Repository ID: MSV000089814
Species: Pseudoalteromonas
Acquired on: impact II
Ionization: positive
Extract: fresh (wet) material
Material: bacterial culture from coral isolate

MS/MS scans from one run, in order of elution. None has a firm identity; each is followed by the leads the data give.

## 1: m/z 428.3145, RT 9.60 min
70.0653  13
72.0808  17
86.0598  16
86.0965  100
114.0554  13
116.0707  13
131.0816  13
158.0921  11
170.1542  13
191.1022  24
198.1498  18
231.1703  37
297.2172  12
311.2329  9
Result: By mass alone: 170.1542 C10H20NO+, 158.0921 C6H12N3O2+, 131.0816 C5H11N2O2+, 116.0707 C5H10NO2+, 114.0554 C5H8NO2+, 86.0965 C5H12N+, 86.0598 C4H8NO+, 72.0808 C4H10N+, 70.0653 C4H8N+. Often a marker: 86.0965 (leucine or isoleucine immonium); isomers are possible. Formula: undetermined. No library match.

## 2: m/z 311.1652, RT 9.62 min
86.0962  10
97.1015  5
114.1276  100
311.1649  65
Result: Tentative composition C15H28NaO3S+. Another ion of the same compound would help confirm this. Some main peaks are unassigned, so the spectrum may be mixed.

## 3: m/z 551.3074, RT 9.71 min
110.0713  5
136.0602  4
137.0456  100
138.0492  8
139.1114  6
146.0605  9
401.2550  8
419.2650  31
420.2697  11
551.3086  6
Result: Precursor loses C5H8O4 to 419.2650. By mass alone: 139.1114 C9H15O+, 137.0456 C5H5N4O+, 110.0713 C5H8N3+. Tentative formulas, best first: C27H43N4O8+ (score 0.24, explains 92%). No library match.

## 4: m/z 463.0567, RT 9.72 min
86.0967  6 C5H12N+
120.0813  5 C8H10N+
141.9777  5 C5H4NS2+
160.0431  26 C6H10NO2S+
224.9624  7
286.0110  22
302.9709  22 C13H7N2OS3+
343.9980  90 C15H10N3OS3+
344.9994  13
345.9969  6 C11H12N3O4S3+
390.0011  5
445.0472  4 C19H17N4O3S3+ loss of H2O
463.0558  100 precursor
Result: Tentative composition C19H19N4O4S3+.
Ranked candidates for C19H18N4O4S3 [M+H]+: O=C(NCC(O)CO)C1CSC(c2csc(-c3csc(-c4ccccc4O)n3)n2)=N1 (in silico) (0.17) | none of these (0.83)

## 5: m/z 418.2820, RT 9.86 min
81.0700  1
83.0855  2
93.0695  1
95.0856  1
97.1008  3
107.0859  1
119.0354  2
125.0962  3
136.0617  100 C5H6N5+
137.0456  47 C5H5N4O+
138.0484  2
139.1115  1
401.2544  3
418.2807  40 precursor
Result: C22H36N5O3+; most likely C22H35N5O3 as [M+H]+. No structure assigned.
Ranked candidates for C22H35N5O3 [M+H]+: O=C(O)CCCCCCCCCCCCCCCC(=O)Nc1ncnc2nc[nH]c12 (in silico) (0.16) | CCCCCCCCCCCC(=O)Nc1ncnc2c1ncn2C1CCC(CO)O1 (0.07) | none of these (0.77)

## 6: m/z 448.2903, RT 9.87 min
135.0295  4 C5H3N4O+
136.0620  13 C5H6N5+
137.0469  4
152.0564  100 C5H6N5O+
166.0720  6 C6H8N5O+
448.2914  44 precursor
Result: C23H38N5O4+; most likely C23H37N5O4 as [M+H]+. No structure assigned.
Ranked candidates for C23H37N5O4 [M+H]+: O=C(O)CCCCCCCCCCCCCCCCC(=O)Nc1nc2[nH]cnc2c(=O)[nH]1 (in silico) (0.14) | CCCCCCC(=O)CC(CC(=O)CCCCCC)OCn1cnc2c(=O)[nH]c(N)nc21 (0.05) | none of these (0.81)

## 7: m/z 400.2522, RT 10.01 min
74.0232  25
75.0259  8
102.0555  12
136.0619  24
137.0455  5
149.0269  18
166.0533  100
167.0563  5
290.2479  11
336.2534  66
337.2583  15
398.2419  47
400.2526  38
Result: By mass alone: 102.0555 C4H8NO2+, 74.0232 C2H4NO2+. Formula: undetermined. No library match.

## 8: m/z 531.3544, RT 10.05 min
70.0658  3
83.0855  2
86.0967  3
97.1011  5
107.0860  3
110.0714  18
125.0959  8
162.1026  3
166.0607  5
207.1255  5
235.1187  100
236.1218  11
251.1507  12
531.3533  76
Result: By mass alone: 125.0959 C8H13O+, 97.1011 C7H13+. Tentative formulas, best first: C29H47N4O5+ (score 0.11, explains 93%). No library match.

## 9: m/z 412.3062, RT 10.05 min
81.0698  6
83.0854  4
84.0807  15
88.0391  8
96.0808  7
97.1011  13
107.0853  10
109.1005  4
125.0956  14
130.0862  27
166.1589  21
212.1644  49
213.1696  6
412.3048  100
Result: Tentative formulas, best first: C23H42NO5+ (score 0.67, explains 87%). Assuming C23H42NO5+: main product ions: 212.1644 C12H22NO2+, 166.1589 C11H20N+, 130.0862 C6H12NO2+, 125.0956 C8H13O+, 109.1005 C8H13+, 107.0853 C8H11+, 97.1011 C7H13+, 96.0808 C6H10N+, 88.0391 C3H6NO2+, 84.0807 C5H10N+, 83.0854 C6H11+, 81.0698 C6H9+. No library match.

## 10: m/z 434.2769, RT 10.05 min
86.0599  12 C4H8NO+
97.1009  4 C7H13+
114.0548  7 C5H8NO2+
131.0812  9 C5H11N2O2+
135.0300  5 C5H3N4O+
137.0458  5 C5H5N4O+
150.0770  7 C6H8N5+
152.0564  100 C5H6N5O+
153.0593  5
173.0705  4 C10H9N2O+
191.0807  4
191.1022  16 C7H15N2O4+
432.2949  5
434.2754  49 precursor
Result: C22H36N5O4+; most likely C22H35N5O4 as [M+H]+. No structure assigned.
Ranked candidates for C22H35N5O4 [M+H]+: O=C(O)CCCCCCCCCCCCCCCC(=O)Nc1nc2[nH]cnc2c(=O)[nH]1 (in silico) (0.19) | none of these (0.81)

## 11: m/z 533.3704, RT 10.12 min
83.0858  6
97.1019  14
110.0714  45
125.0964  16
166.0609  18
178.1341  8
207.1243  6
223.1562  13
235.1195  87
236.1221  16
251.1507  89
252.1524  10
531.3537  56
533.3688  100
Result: By mass alone: 125.0964 C8H13O+, 83.0858 C6H11+. Formula: undetermined. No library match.

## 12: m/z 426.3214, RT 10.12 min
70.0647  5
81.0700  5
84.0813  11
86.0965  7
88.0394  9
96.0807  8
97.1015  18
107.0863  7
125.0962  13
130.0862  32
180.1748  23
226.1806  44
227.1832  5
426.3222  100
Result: Tentative formulas, best first: C24H44NO5+ (score 0.86, explains 79%). Assuming C24H44NO5+: peaks explained: 226.1806 C13H24NO2+, 180.1748 C12H22N+, 125.0962 C8H13O+, 107.0863 C8H11+, 97.1015 C7H13+, 81.0700 C6H9+. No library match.

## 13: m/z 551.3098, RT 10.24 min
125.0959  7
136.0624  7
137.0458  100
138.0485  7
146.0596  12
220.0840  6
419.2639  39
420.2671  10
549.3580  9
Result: By mass alone: 137.0458 C5H5N4O+, 125.0959 C8H13O+. Formula: undetermined. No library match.

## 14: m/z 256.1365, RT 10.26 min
156.0110  17 C6H6NO2S+
168.0838  22 C9H14NS+ loss of C4H8O2
169.0870  4
199.0661  8 C9H13NO2S+•
213.0822  8 C10H15NO2S+•
256.1363  100 precursor
Result: C13H22NO2S+; most likely C13H21NO2S as [M+H]+. No structure assigned.
Ranked candidates for C13H21NO2S [M+H]+: CCCSc1cc(OC)c(CCN)cc1OC (0.11) | Cc1nc(CC(C)C)sc1CC(C)(C)C(=O)O (0.03) | none of these (0.86)

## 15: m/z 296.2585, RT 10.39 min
67.0542  10 C5H7+
79.0542  11 C6H7+
81.0696  32 C6H9+
91.0543  11 C7H7+
93.0698  14 C7H9+
95.0857  35 C7H11+
105.0703  6 C8H9+
109.1013  15 C8H13+
119.0863  6 C9H11+
133.1017  5 C10H13+
217.1956  7 C16H25+ loss of C2H9NO2
278.2477  6 C18H32NO+ loss of H2O
279.2329  7
296.2583  100 precursor
Result: Ion formula C18H34NO2+; adduct and structure open. This scan alone may not settle the call.

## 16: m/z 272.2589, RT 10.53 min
104.0703  11 C4H10NO2+
184.0984  5
272.2581  100 precursor
Result: [M+H]+ of C16H33NO2; a weak lead is 2-(Dodecyldimethylammonio)acetate, CCCCCCCCCCCC[N+](C)(C)CC(=O)[O-] or something close to it. This scan alone may not settle the call.
Ranked candidates for C16H33NO2 [M+H]+: 2-(Dodecyldimethylammonio)acetate, CCCCCCCCCCCC[N+](C)(C)CC(=O)[O-] (0.65) | none of these (0.35)

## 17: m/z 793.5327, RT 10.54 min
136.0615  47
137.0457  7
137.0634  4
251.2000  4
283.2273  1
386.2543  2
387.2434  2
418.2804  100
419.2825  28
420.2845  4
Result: By mass alone: 137.0457 C5H5N4O+, 136.0615 C5H6N5+. Often a marker: 136.0615 (protonated adenine); isomers are possible. Formula: undetermined. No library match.

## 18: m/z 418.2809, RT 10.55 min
81.0700  1
83.0855  1
97.1009  4 C7H13+
107.0854  2
109.1012  1
119.0352  3
125.0960  6 C8H13O+
136.0619  100 C5H6N5+
136.1499  1
137.0459  10 C5H5N4O+
137.0636  9
251.2005  1
418.2809  73 precursor
Result: C22H36N5O3+; most likely C22H35N5O3 as [M+H]+. No structure assigned.

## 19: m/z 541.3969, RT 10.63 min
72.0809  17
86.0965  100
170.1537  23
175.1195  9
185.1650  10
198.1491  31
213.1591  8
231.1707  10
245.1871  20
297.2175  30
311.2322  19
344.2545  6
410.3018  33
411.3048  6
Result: By mass alone: 170.1537 C10H20NO+, 86.0965 C5H12N+, 72.0809 C4H10N+. Often a marker: 86.0965 (leucine or isoleucine immonium); isomers are possible. Formula: undetermined. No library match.

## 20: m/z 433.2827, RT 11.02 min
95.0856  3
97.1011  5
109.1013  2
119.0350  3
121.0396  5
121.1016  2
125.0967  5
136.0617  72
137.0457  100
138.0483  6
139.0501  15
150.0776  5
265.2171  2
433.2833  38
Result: By mass alone: 139.0501 C6H7N2O2+, 137.0457 C5H5N4O+, 136.0617 C5H6N5+. Often a marker: 136.0617 (protonated adenine); isomers are possible. Formula: undetermined. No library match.

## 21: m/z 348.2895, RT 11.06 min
134.0973  4 C9H12N+
290.2118  3 C18H28NO2+ loss of C4H10
316.2632  6 C21H34NO+ loss of CH4O
348.2889  100 precursor
Result: Tentative composition C22H38NO2+.

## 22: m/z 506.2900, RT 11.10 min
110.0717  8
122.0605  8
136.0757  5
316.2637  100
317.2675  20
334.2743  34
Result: Tentative formulas, best first: C31H40NO5+ (score 0.78, explains 90%). If right, neutral C31H39NO5, [M+H]+. Assuming C31H40NO5+: fragment formulas: 316.2637 C21H34NO+, 136.0757 C8H10NO+, 122.0605 C7H8NO+. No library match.

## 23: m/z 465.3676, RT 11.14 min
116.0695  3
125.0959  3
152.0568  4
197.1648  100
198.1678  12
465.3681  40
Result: Tentative formulas, best first: C27H49N2O4+ (score 0.24, explains 62%). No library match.

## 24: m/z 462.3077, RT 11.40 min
95.0858  5 C7H11+
135.0299  6 C5H3N4O+
135.1177  4 C10H15+
152.0567  100 C5H6N5O+
153.0595  8
183.1489  5 C10H19N2O+
430.2786  5
462.3068  53 precursor
Result: C24H40N5O4+; most likely C24H39N5O4 as [M+H]+. No structure assigned.
Ranked candidates for C24H39N5O4 [M+H]+: O=C(O)CCCCCCCCCCCCCCCCCC(=O)Nc1nc2[nH]cnc2c(=O)[nH]1 (in silico) (0.07) | none of these (0.93)

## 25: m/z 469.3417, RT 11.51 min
85.0644  6 C5H9O+
86.0964  20 C5H12N+
97.1010  7 C7H13+
132.1023  5 C6H14NO2+
136.0616  10
178.1240  9
187.1244  6
201.1387  100 C13H17N2+
202.1423  12
218.1548  11
334.2380  22 C20H32NO3+
336.2521  5 C20H34NO3+
348.2904  5 C22H38NO2+
469.3427  70 precursor
Result: Tentative composition C29H45N2O3+.

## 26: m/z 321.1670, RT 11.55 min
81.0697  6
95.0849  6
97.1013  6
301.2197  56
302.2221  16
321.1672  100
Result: By mass alone: 97.1013 C7H13+, 95.0849 C7H11+, 81.0697 C6H9+. Formula: undetermined. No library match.

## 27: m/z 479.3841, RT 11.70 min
139.1129  4
197.1650  100 C11H21N2O+
198.1683  11
477.2756  8
479.3846  42 precursor
Result: Tentative composition C28H51N2O4+. This scan alone may not settle the call.

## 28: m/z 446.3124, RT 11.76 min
81.0695  1
93.0696  2
95.0849  2
107.0854  2
109.1003  1
116.0704  3
125.0960  2
135.1164  4
136.0616  100 C5H6N5+
137.0456  26 C5H5N4O+
150.0777  3
153.1261  1
164.0929  10 C7H10N5+
446.3115  48 precursor
Result: Tentative composition C24H40N5O3+.
Ranked candidates for C24H39N5O3 [M+H]+: O=C(O)CCCCCCCCCCCCCCCCCC(=O)Nc1ncnc2nc[nH]c12 (in silico) (0.14) | CCCCCCCCCCCCCC(=O)Nc1ncnc2c1ncn2C1CCC(CO)O1 (0.05) | none of these (0.81)

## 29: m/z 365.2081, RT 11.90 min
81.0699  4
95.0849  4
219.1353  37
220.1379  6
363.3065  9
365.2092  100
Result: By mass alone: 95.0849 C7H11+, 81.0699 C6H9+. Formula: undetermined. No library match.
